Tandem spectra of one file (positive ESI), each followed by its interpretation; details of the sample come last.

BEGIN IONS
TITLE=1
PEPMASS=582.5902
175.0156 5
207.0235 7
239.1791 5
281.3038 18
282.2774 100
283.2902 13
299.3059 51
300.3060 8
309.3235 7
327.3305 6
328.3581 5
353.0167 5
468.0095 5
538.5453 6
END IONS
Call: [M+NH4]+ of C36H72N2O2; a weak lead is N-[2-(hexadecanoylamino)ethyl]octadecanamide, CCCCCCCCCCCCCCCCCC(=O)NCCNC(=O)CCCCCCCCCCCCCCC or something close to it. A better scan would help confirm this. Retention 629 s.
Annotated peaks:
- 282.2774 C18H36NO+
- 299.3059 C18H39N2O+
- 328.3581 C21H46NO+
Chance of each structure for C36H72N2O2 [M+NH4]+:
- N-[2-(hexadecanoylamino)ethyl]octadecanamide, CCCCCCCCCCCCCCCCCC(=O)NCCNC(=O)CCCCCCCCCCCCCCC: 67%
- something else: 33%

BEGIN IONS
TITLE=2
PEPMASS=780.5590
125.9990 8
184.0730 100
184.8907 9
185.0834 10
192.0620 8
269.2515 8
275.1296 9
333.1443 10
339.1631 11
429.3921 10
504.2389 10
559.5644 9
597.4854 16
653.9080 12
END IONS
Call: A weak lead: PC 36:5, C44H78NO8P, [M+H]+. A better scan would help confirm this. Retention 630 s.
Annotated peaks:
- 184.0730 C5H15NO4P+
- 185.0834 C12H11NO+•
- 275.1296 C16H19O4+
- 333.1443 C15H26O6P+
- 339.1631 C24H21NO+•
- 429.3921 C26H53O4+

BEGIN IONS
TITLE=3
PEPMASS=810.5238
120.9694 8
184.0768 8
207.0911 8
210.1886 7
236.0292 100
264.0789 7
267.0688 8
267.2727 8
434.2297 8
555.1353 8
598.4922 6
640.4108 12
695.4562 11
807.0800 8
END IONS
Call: A weak lead: PS 36:2, C42H78NO10P, [M+Na]+. Retention 646 s.
Annotated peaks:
- 120.9694 C2H2O4P+
- 184.0768 C12H10NO+
- 236.0292 C5H12NNaO6P+

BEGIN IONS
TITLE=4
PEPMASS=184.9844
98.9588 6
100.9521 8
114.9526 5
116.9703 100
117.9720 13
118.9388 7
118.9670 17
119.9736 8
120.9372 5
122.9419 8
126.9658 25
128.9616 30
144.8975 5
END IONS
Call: Reads as inorganic or metal-containing ion. Retention 658 s.

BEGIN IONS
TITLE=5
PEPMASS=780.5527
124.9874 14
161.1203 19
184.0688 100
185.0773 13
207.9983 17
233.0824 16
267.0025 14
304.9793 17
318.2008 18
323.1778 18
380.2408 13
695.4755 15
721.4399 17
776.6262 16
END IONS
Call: The ion is C44H79NO8P+. Retention 669 s.

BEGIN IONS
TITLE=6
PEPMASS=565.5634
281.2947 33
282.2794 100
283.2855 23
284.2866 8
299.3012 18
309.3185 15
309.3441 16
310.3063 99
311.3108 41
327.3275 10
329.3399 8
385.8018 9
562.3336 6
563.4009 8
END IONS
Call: The ion is C36H73N2O2+. A better scan would help confirm this. Some main peaks are unassigned, so the spectrum may be mixed. Retention 688 s.

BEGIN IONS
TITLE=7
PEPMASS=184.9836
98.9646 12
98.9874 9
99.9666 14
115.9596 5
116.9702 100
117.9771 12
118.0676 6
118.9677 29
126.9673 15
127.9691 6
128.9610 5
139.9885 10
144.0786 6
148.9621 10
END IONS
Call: Reads as inorganic or metal-containing ion. Retention 689 s.

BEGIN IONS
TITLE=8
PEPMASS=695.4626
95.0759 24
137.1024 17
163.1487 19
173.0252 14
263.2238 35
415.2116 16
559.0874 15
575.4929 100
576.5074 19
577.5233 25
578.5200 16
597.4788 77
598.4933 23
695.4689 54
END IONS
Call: A weak lead: PA 36:5, C39H67O8P, [M+H]+. Retention 729 s.

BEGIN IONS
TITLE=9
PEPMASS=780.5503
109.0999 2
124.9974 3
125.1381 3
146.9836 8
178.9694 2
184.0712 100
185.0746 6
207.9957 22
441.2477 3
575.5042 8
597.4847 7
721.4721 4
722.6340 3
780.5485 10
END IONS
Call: The ion is C44H79NO8P+. A better scan would help confirm this. Retention 730 s.

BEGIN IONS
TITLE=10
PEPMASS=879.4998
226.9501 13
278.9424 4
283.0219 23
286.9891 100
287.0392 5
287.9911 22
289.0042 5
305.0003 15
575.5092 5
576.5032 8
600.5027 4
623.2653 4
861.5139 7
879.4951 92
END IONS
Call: Tentative composition C45H77NaO13P+. Class: Glycerophospholipids. Retention 733 s.

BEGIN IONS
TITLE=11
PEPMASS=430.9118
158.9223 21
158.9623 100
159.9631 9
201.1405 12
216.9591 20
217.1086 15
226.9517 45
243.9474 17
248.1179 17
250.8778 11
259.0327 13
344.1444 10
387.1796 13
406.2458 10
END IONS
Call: Probably not a sample metabolite as such: salt cluster ion, C6O6F9Na4+. A better scan would help confirm this. Retention 734 s.

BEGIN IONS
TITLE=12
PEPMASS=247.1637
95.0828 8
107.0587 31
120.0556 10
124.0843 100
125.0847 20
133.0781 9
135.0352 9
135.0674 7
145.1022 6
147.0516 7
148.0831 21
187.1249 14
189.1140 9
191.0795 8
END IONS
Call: Tentative composition C11H23N2O4+. A better scan would help confirm this. Retention 736 s.

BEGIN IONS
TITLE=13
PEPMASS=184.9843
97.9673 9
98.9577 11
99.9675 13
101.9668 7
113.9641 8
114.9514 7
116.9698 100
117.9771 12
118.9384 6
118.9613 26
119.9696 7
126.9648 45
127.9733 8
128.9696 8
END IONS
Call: Reads as inorganic or metal-containing ion. A better scan would help confirm this. Retention 744 s.

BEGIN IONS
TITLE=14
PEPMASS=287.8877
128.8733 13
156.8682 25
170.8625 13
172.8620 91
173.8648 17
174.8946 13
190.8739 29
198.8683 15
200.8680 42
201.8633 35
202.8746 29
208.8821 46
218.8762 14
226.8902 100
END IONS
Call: Tentative composition C4H5Cl2KNO5S+. A better scan would help confirm this. Retention 752 s.
Annotated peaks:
- 156.8682 Cl2KOS+ (loss of C4H5NO4)
- 172.8620 Cl2KO2S+ (loss of C4H5NO3)
- 202.8746 CH2Cl2KO3S+ (loss of C3H3NO2)
- 208.8821 C3Cl2KO4+ (loss of CH5NOS)
- 226.8902 C3H2Cl2KO5+ (loss of CH3NS)

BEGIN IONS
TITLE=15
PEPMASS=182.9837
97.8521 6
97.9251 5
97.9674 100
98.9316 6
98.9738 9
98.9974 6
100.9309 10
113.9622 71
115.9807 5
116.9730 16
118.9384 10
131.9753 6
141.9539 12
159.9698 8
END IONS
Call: Reads as inorganic or metal-containing ion. Retention 765 s.

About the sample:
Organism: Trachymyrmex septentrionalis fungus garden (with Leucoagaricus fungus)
MS platform: maXis
Sample metadata: health: healthy; material: fungus garden; latitude and longitude as deposited: 33.08 N, 81.77 W; extract: dichloromethane-methanol 2:1; setting: Georgia (colony collection site); method: UPLC C18 reversed phase, maXis Q-TOF, ESI positive
Data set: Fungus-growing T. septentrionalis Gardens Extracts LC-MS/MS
